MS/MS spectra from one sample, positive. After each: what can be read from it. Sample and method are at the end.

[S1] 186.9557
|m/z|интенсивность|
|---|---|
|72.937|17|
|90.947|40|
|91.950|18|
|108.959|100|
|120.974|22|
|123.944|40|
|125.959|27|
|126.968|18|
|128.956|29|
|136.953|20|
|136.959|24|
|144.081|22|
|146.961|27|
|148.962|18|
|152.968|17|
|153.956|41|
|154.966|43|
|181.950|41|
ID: Likely inorganic or metal-containing ion. Confidence 0.65. Elutes at 256 s.

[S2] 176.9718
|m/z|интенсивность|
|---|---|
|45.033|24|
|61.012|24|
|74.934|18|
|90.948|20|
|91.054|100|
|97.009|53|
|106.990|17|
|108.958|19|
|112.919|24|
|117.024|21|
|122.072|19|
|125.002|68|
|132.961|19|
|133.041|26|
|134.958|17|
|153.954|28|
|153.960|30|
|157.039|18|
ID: Unknown. Elutes at 258 s.

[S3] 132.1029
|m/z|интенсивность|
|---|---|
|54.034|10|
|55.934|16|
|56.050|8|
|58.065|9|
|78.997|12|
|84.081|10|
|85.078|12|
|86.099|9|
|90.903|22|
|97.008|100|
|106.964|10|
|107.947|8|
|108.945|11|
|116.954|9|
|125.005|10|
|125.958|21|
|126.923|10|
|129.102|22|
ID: Small ions: 84.081 C5H10N+, 58.065 C3H8N+, 56.050 C3H6N+. Elutes at 263 s.

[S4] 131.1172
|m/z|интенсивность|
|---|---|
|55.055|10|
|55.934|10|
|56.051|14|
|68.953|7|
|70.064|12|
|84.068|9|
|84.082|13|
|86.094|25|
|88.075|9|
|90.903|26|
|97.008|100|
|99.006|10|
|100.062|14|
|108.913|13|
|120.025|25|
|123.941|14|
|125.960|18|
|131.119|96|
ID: Ion formula C6H15N2O+; adduct and structure open. This scan alone may not settle the call. Some main peaks are unassigned, so the spectrum may be mixed. Elutes at 277 s.

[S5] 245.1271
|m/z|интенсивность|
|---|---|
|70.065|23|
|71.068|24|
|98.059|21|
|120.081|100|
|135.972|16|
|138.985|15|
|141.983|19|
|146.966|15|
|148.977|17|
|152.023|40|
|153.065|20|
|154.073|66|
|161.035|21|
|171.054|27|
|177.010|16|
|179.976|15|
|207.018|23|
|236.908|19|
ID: Tentative composition C14H17N2O2+. Some main peaks are unassigned, so the spectrum may be mixed. Elutes at 278 s.

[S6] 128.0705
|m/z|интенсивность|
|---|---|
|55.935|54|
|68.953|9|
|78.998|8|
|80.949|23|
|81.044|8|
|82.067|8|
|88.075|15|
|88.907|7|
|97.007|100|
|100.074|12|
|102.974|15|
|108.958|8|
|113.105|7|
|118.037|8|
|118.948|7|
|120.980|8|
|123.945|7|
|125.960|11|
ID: Tentative composition C6H10NO2+. Some main peaks are unassigned, so the spectrum may be mixed. Elutes at 280 s.

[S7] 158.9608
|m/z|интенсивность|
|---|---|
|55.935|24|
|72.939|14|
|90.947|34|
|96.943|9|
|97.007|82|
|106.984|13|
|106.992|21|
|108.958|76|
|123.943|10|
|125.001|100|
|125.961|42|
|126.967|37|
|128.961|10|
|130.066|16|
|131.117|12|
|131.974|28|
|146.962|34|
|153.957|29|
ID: Likely inorganic or metal-containing ion. Confidence 0.80. Elutes at 286 s.

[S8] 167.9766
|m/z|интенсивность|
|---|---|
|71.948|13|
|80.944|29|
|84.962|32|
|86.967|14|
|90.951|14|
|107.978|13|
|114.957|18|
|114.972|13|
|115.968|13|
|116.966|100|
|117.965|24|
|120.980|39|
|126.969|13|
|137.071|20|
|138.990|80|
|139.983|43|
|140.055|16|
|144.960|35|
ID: Likely inorganic or metal-containing ion. Confidence 0.65. Elutes at 287 s.

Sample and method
Sample origin: Dictyotales
Mass spectrometer: UHPLC-ESI-MS qTof
Study design: Metabolomic profiles of a worldwide collection of brown algae of the order Dictyotales were acquired to link chemistry to phylogeny and environment. Runs are individual algal specimens plus methanol blanks.
Preparation in this study: Algal samples extracted, analysed by UHPLC-ESI-qTOF MS/MS.
Dataset: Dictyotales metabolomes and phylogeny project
